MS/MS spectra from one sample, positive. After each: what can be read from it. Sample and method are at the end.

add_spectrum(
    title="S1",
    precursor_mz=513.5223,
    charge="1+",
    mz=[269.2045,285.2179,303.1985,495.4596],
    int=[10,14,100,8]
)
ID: The ion is C33H69O3+. A better scan would help confirm this. Much of the strong signal is not assigned to this ion. Eluted at 24.5 min.

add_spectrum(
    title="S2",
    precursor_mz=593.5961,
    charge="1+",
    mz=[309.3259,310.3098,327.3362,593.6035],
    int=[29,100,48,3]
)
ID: [M+H]+ of C38H76N2O2; probably CCCCCCCCCCCCCCCCCC(=O)NCCNC(=O)CCCCCCCCCCCCCCCCC or a near isomer. Class: Fatty Acyls. Confidence 0.75. Eluted at 24.2 min.
Ranked candidates for C38H76N2O2 [M+H]+: CCCCCCCCCCCCCCCCCC(=O)NCCNC(=O)CCCCCCCCCCCCCCCCC (0.75); none of these (0.25)
Annotated peaks: 309.3259 = C20H41N2+; 310.3098 = C20H40NO+; 327.3362 = C20H43N2O+; 593.6035 = precursor

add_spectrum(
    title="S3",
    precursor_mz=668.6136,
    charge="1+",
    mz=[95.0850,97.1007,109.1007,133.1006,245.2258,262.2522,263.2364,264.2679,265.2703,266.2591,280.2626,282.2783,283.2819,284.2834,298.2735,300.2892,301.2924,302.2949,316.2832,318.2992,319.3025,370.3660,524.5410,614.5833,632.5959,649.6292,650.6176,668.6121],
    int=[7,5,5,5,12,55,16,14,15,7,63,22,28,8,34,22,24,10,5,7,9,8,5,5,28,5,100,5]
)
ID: Ion formula probably C41H82NO5+. Confidence 0.80. Eluted at 24.2 min.
Annotated peaks: 95.0850 = C7H11+; 97.1007 = C7H13+; 109.1007 = C8H13+; 133.1006 = C10H13+; 245.2258 = C18H29+; 262.2522 = C18H32N+; 263.2364 = C18H31O+; 264.2679 = C18H34N+; 280.2626 = C18H34NO+; 282.2783 = C18H36NO+; 298.2735 = C18H36NO2+; 300.2892 = C18H38NO2+; 316.2832 = C18H38NO3+; 318.2992 = C18H40NO3+; 370.3660 = C23H48NO2+; 524.5410 = C34H70NO2+; 632.5959 = C41H78NO3+ (loss of 2 H2O); 668.6121 = precursor

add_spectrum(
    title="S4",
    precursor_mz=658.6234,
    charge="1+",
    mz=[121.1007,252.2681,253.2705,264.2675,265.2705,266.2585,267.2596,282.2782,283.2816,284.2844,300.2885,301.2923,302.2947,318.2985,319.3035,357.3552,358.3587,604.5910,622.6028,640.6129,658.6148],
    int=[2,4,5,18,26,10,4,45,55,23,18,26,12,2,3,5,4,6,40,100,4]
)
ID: The ion is C40H82NO5+. What was isolated is the M+2 isotope of that ion. Eluted at 24.0 min.

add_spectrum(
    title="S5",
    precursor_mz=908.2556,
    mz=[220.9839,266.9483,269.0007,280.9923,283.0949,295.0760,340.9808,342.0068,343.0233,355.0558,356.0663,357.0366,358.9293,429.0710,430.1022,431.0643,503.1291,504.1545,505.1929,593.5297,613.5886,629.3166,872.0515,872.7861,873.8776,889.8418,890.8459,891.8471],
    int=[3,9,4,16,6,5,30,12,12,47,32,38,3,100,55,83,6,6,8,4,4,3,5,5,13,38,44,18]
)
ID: Likely siloxane background ion. A better scan would help confirm this. Confidence 0.93. Eluted at 24.4 min.

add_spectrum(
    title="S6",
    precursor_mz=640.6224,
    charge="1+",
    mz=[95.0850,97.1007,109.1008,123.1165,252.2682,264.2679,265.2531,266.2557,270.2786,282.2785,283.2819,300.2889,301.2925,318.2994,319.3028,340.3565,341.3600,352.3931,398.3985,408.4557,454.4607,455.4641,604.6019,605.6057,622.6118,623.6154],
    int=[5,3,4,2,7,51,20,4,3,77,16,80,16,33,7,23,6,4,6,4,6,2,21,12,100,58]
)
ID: Probably Cer 40:0;O3, C40H81NO4, as [M+H]+. Confidence 0.76. Eluted at 24.2 min.
Annotated peaks: 95.0850 = C7H11+; 252.2682 = C17H34N+; 264.2679 = C18H34N+; 265.2531 = C18H33O+; 282.2785 = C18H36NO+; 300.2889 = C18H38NO2+; 318.2994 = C18H40NO3+; 340.3565 = C22H46NO+; 398.3985 = C25H52NO2+; 454.4607 = C29H60NO2+; 604.6019 = C40H78NO2+ (loss of 2 H2O); 622.6118 = C40H80NO3+ (loss of H2O)

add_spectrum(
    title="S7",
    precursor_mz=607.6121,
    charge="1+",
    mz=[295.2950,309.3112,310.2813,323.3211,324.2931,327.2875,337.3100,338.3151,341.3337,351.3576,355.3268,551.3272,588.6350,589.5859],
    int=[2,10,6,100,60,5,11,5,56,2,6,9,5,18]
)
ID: The ion is C39H79N2O2+. A better scan would help confirm this. Eluted at 24.2 min.

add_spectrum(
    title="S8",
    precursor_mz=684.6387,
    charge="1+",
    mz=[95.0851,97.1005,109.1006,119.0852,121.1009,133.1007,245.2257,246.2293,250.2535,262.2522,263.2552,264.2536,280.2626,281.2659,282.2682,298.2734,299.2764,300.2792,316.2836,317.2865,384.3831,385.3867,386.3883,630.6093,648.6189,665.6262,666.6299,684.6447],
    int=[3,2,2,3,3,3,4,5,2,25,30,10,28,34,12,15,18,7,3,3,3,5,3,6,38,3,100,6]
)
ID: The ion is C42H84NO5+. What was isolated is the M+2 isotope of that ion. Eluted at 24.5 min.

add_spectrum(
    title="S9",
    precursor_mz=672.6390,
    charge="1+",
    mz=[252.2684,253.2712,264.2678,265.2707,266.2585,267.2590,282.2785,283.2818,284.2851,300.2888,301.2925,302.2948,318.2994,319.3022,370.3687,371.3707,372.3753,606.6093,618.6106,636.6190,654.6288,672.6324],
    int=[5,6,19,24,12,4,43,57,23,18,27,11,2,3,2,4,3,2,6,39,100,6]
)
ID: The ion is C41H84NO5+. What was isolated is the M+2 isotope of that ion. Eluted at 24.3 min.

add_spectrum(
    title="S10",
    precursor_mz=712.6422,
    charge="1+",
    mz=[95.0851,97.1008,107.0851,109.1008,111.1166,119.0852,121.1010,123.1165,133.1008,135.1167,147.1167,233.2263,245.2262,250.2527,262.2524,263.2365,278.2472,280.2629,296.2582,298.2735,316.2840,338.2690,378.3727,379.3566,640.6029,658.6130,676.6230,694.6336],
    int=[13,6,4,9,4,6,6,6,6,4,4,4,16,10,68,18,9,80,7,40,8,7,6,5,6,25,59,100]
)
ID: A weak lead: Cer 43:1;O5, C43H85NO6, [M+H]+. Confidence 0.79. Eluted at 24.1 min.
Annotated peaks: 95.0851 = C7H11+; 97.1008 = C7H13+; 109.1008 = C8H13+; 111.1166 = C8H15+; 119.0852 = C9H11+; 121.1010 = C9H13+; 123.1165 = C9H15+; 133.1008 = C10H13+; 135.1167 = C10H15+; 245.2262 = C18H29+; 250.2527 = C17H32N+; 262.2524 = C18H32N+; 263.2365 = C18H31O+; 278.2472 = C18H32NO+; 280.2629 = C18H34NO+; 296.2582 = C18H34NO2+; 298.2735 = C18H36NO2+; 316.2840 = C18H38NO3+; 338.2690 = C20H36NO3+; 378.3727 = C25H48NO+; 379.3566 = C25H47O2+; 640.6029 = C43H78NO2+ (loss of H8O4); 658.6130 = C43H80NO3+ (loss of 3 H2O); 676.6230 = C43H82NO4+ (loss of 2 H2O); 694.6336 = C43H84NO5+ (loss of H2O)

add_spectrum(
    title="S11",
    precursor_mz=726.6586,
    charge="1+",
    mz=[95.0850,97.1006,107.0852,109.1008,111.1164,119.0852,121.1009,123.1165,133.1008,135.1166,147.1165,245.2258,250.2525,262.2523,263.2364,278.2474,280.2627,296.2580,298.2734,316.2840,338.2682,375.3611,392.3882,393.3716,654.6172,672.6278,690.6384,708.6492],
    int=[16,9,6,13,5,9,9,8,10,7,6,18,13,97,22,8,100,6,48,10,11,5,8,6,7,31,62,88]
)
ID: A weak lead: Cer 44:1;O5, C44H87NO6, [M+H]+. Confidence 0.69. Eluted at 24.5 min.
Annotated peaks: 95.0850 = C7H11+; 97.1006 = C7H13+; 107.0852 = C8H11+; 109.1008 = C8H13+; 111.1164 = C8H15+; 119.0852 = C9H11+; 121.1009 = C9H13+; 123.1165 = C9H15+; 133.1008 = C10H13+; 135.1166 = C10H15+; 147.1165 = C11H15+; 245.2258 = C18H29+; 250.2525 = C17H32N+; 262.2523 = C18H32N+; 263.2364 = C18H31O+; 278.2474 = C18H32NO+; 280.2627 = C18H34NO+; 296.2580 = C18H34NO2+; 298.2734 = C18H36NO2+; 316.2840 = C18H38NO3+; 338.2682 = C20H36NO3+; 375.3611 = C26H47O+; 392.3882 = C26H50NO+; 393.3716 = C26H49O2+; 654.6172 = C44H80NO2+ (loss of H8O4); 672.6278 = C44H82NO3+ (loss of 3 H2O); 690.6384 = C44H84NO4+ (loss of 2 H2O); 708.6492 = C44H86NO5+ (loss of H2O)

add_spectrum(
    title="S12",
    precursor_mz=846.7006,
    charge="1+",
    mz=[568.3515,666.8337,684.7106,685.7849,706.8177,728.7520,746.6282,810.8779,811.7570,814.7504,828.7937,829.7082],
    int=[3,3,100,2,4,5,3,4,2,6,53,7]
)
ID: Ion formula probably C48H96NO10+. A better scan would help confirm this. Eluted at 24.1 min.

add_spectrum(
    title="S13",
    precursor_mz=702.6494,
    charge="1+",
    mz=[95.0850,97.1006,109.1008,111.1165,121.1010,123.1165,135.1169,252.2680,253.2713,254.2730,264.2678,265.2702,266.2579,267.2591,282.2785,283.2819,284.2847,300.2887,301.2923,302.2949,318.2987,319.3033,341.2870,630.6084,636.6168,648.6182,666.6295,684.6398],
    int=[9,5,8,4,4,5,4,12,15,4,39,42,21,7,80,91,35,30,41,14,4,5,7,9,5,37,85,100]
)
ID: The ion is C42H86NO6+. What was isolated is the M+2 isotope of that ion. Eluted at 24.0 min.

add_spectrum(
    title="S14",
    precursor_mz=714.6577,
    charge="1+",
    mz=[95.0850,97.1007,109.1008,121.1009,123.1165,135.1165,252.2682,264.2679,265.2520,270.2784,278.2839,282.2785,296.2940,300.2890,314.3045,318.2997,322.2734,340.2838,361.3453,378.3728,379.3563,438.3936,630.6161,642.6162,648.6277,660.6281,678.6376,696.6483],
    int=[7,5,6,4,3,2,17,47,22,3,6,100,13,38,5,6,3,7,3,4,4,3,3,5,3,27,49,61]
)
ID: A weak lead: Cer 43:0;O5, C43H87NO6, [M+H]+. Confidence 0.59. Eluted at 24.5 min.
Annotated peaks: 95.0850 = C7H11+; 97.1007 = C7H13+; 109.1008 = C8H13+; 252.2682 = C17H34N+; 264.2679 = C18H34N+; 265.2520 = C18H33O+; 278.2839 = C19H36N+; 282.2785 = C18H36NO+; 296.2940 = C19H38NO+; 300.2890 = C18H38NO2+; 314.3045 = C19H40NO2+; 318.2997 = C18H40NO3+; 340.2838 = C20H38NO3+; 378.3728 = C25H48NO+; 379.3563 = C25H47O2+; 642.6162 = C43H80NO2+ (loss of H8O4); 660.6281 = C43H82NO3+ (loss of 3 H2O); 678.6376 = C43H84NO4+ (loss of 2 H2O); 696.6483 = C43H86NO5+ (loss of H2O)

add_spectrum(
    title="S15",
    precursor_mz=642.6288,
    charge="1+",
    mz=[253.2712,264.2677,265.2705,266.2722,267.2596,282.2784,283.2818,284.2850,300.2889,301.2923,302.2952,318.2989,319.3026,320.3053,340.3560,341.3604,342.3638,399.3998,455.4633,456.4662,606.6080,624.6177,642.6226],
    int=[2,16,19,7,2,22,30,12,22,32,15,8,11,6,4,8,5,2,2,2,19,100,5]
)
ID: The ion is C40H82NO4+. What was isolated is the M+2 isotope of that ion. Eluted at 24.2 min.

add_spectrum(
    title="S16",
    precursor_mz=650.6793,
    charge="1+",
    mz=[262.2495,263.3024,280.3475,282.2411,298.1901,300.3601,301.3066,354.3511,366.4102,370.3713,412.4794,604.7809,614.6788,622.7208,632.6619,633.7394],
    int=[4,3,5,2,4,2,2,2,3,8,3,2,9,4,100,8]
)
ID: Ion formula probably C43H88NO2+. Eluted at 24.1 min.

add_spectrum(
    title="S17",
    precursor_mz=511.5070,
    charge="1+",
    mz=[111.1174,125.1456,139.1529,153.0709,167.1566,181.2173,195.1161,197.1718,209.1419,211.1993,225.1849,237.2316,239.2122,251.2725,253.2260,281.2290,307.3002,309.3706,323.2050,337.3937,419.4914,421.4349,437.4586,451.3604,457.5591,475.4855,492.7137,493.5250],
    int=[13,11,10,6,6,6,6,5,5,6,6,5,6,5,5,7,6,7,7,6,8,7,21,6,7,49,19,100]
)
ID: Ion formula probably C33H67O3+. Eluted at 24.1 min.

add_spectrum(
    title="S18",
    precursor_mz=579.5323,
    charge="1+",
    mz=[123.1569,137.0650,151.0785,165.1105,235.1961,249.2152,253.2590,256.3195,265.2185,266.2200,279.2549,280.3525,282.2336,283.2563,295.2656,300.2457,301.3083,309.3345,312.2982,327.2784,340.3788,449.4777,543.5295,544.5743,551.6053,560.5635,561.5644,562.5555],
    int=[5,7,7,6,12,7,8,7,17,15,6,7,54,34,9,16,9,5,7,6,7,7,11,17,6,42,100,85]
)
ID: The ion is C37H71O4+. A better scan would help confirm this. Eluted at 24.1 min.

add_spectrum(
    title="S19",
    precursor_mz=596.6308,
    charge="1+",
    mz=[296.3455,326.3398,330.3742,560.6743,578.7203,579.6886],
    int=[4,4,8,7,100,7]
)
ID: Likely inorganic or metal-containing ion. A better scan would help confirm this. Confidence 0.78. Eluted at 24.5 min.

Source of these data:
Source given for the study: soil microbial community
Instrument: LTQ Orbitrap Velos Pro
Treatment: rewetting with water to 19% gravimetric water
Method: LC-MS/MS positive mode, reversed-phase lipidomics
Material: arid grassland soil
Time: 180 min after wet-up
Project: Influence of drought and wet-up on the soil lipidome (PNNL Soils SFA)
